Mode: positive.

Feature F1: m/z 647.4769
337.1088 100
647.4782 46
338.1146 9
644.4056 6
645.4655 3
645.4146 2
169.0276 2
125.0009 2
Formula candidates: C34H68N2O7P+, score 0.09. It comes off at 8.4 min.

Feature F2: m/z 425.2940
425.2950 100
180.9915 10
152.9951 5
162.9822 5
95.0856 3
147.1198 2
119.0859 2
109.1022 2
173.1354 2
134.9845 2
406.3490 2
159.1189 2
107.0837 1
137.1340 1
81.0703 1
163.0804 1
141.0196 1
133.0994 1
Low-mass fragments fit 141.0196 C6H5O4+, 119.0859 C9H11+, 109.1022 C8H13+, 95.0856 C7H11+, 81.0703 C6H9+. It comes off at 8.2 min.

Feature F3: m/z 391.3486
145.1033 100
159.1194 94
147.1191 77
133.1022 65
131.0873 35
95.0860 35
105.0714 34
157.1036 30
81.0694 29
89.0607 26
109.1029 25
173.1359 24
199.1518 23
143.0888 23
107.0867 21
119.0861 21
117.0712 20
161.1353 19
Low-mass fragments fit 133.1022 C10H13+, 119.0861 C9H11+, 117.0712 C9H9+, 107.0867 C8H11+, 95.0860 C7H11+, 89.0607 C4H9O2+. It comes off at 7.9 min.

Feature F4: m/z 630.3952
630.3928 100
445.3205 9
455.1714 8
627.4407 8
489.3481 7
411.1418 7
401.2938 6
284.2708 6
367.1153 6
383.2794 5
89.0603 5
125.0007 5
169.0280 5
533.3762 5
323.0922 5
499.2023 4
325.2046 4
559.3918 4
Low-mass fragments fit 89.0603 C4H9O2+. It comes off at 8.4 min.

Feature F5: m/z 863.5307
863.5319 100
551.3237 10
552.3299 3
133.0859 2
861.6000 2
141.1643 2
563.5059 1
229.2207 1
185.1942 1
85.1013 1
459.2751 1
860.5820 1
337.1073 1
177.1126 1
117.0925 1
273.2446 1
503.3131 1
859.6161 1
Low-mass fragments fit 141.1643 C10H21+, 85.1013 C6H13+. It comes off at 8.7 min.

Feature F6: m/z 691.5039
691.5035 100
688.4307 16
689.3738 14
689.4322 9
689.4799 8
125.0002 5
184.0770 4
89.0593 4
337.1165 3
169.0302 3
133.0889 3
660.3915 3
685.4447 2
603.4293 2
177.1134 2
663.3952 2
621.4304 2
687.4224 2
Low-mass fragments fit 89.0593 C4H9O2+. It comes off at 8.4 min.

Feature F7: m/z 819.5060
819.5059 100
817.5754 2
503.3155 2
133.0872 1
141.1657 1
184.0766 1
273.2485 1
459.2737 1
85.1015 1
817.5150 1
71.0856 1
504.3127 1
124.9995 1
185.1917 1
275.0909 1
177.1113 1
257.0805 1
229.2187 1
Low-mass fragments fit 85.1015 C6H13+, 71.0856 C5H11+. It comes off at 8.6 min.

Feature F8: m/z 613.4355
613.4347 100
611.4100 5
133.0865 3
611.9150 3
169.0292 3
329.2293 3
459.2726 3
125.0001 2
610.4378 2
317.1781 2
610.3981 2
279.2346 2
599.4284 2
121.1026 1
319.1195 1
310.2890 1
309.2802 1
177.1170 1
Best ion formula, uncertain: C32H62NaO9+. This ion alone may not settle the call. It comes off at 8.6 min.

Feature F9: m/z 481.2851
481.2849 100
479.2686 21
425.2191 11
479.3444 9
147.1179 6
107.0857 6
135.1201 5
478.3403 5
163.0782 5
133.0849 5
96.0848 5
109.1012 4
Best ion formula, uncertain: C32H37N2O2+. This scan alone may not settle the call. It comes off at 8.3 min.

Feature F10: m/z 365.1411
365.1414 100 precursor
159.1187 56
145.1025 52 C11H13+
147.1189 30
133.1007 29 C10H13+
173.1335 21
131.0851 18 C10H11+
95.0854 18 C7H11+
109.1023 16 C8H13+
157.1027 15
105.0698 15 C8H9+
185.1361 12
143.0877 11
123.1167 10
121.1015 10 C9H13+
93.0698 10 C7H9+
117.0703 9 C9H9+
161.1353 9
Best ion formula, uncertain: C22H21O5+. (p = 0.64). It comes off at 8.8 min.

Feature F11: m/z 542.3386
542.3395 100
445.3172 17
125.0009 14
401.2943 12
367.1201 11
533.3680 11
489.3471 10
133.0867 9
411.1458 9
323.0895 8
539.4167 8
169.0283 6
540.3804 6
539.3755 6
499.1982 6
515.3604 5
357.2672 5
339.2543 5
Precursor loses C8H13NO5 to 339.2543. Low-mass fragments fit 133.0867 C6H13O3+. It comes off at 8.5 min.

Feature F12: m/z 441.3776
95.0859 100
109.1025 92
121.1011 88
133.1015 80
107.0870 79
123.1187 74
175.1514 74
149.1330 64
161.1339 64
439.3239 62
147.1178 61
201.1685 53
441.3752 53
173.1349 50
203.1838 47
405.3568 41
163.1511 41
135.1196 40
The ion is C30H49O2+. This scan alone may not settle the call. It comes off at 8.3 min.

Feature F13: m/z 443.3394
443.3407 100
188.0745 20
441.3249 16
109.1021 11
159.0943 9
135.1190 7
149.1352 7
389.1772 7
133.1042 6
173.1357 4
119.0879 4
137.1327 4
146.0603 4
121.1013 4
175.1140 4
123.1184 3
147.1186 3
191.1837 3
Low-mass fragments fit 137.1327 C10H17+, 121.1013 C9H13+, 109.1021 C8H13+. It comes off at 8.1 min.

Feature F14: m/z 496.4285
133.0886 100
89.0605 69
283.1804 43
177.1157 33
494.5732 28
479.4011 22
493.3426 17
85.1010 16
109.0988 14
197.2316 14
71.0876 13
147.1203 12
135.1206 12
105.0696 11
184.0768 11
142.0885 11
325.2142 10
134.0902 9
Precursor loses NH3 to 479.4011. Low-mass fragments fit 105.0696 C8H9+, 89.0605 C4H9O2+, 85.1010 C6H13+. It comes off at 7.9 min.

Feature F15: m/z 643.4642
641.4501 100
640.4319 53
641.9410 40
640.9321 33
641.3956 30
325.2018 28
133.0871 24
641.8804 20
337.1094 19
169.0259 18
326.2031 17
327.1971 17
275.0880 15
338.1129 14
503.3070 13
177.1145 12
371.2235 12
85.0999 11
Not annotated. It comes off at 8.7 min.

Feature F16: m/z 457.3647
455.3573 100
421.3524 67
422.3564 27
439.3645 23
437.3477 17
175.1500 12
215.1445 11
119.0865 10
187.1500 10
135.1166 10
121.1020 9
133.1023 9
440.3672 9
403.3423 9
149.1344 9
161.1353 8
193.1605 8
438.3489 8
Low-mass fragments fit 135.1166 C10H15+, 133.1023 C10H13+, 121.1020 C9H13+, 119.0865 C9H11+. It comes off at 8.1 min.

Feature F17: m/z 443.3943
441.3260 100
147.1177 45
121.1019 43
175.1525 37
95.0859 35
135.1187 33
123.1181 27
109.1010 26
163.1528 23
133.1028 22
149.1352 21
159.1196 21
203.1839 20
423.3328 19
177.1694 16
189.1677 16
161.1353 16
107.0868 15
Best ion formula, uncertain: C30H51O2+. This scan alone may not settle the call. It comes off at 8.3 min.

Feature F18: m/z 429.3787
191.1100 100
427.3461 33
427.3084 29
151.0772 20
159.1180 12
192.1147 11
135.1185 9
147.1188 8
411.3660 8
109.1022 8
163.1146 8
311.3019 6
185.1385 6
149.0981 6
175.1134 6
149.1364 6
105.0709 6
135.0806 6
The ion is C29H49O2+. This scan alone may not settle the call. Much of the strong signal is not assigned to this ion. It comes off at 8.3 min.

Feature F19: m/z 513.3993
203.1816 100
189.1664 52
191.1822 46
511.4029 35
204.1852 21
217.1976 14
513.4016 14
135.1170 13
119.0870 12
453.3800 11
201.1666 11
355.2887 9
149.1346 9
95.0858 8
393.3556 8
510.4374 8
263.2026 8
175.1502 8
The ion is C33H53O4+. This scan alone may not settle the call. Much of the strong signal is not assigned to this ion. It comes off at 8.9 min.

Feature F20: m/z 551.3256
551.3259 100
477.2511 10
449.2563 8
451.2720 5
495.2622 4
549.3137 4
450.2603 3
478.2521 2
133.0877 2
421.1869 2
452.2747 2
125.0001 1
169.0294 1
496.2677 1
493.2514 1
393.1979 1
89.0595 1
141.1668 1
Precursor loses C4H8 to 495.2622. Low-mass fragments fit 89.0595 C4H9O2+. It comes off at 8.4 min.

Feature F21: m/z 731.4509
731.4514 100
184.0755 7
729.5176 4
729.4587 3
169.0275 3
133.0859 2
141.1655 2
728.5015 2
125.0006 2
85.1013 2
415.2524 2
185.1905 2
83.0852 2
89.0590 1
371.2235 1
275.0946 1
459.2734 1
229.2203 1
Low-mass fragments fit 89.0590 C4H9O2+, 85.1013 C6H13+, 83.0852 C6H11+. It comes off at 8.7 min.

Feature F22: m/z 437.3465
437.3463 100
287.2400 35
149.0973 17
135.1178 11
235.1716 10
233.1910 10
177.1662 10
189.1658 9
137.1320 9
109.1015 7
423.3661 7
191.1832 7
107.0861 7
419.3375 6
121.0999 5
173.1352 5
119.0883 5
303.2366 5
Formula candidates: C27H49O2S+, score 0.76. Under C27H49O2S+: assigned ions: 419.3375 C27H47OS+, 303.2366 C17H35O2S+, 287.2400 C17H35OS+, 235.1716 C12H27O2S+, 233.1910 C16H25O+, 173.1352 C10H21S+, 149.0973 C10H13O+, 137.1320 C10H17+, 135.1178 C10H15+, 119.0883 C6H15S+, 109.1015 C8H13+, 107.0861 C8H11+. It comes off at 8.9 min.

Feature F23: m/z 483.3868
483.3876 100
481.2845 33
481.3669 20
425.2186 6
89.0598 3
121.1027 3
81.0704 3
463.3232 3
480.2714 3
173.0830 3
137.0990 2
Low-mass fragments fit 89.0598 C4H9O2+, 81.0704 C6H9+. It comes off at 8.3 min.

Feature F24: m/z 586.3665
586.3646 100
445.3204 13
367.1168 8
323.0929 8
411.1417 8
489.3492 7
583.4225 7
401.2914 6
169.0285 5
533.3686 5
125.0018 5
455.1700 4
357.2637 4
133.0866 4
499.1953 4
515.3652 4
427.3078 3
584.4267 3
Not annotated. It comes off at 8.4 min.

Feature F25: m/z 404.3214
120.0821 100 C8H10N+
166.0893 36
149.0624 15
121.0847 11
103.0547 7 C8H7+
131.0500 6 C9H7O+
163.0762 5 C10H11O2+
109.1018 3
105.0333 3
Likely Phe-C16:0, CCCCCCCCCCCCCCCC(=O)NC(Cc1ccccc1)C(=O)O or a close isomer (C25H41NO3, [M+H]+). Class: Carboxylic acids and derivatives. (p = 0.81). It comes off at 8.4 min.
Possible structures for C25H41NO3 [M+H]+ (probability): Phe-C16:0, CCCCCCCCCCCCCCCC(=O)NC(Cc1ccccc1)C(=O)O 0.81; other 0.19

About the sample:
Organism: Homo sapiens
Instrument: maXis
Preparation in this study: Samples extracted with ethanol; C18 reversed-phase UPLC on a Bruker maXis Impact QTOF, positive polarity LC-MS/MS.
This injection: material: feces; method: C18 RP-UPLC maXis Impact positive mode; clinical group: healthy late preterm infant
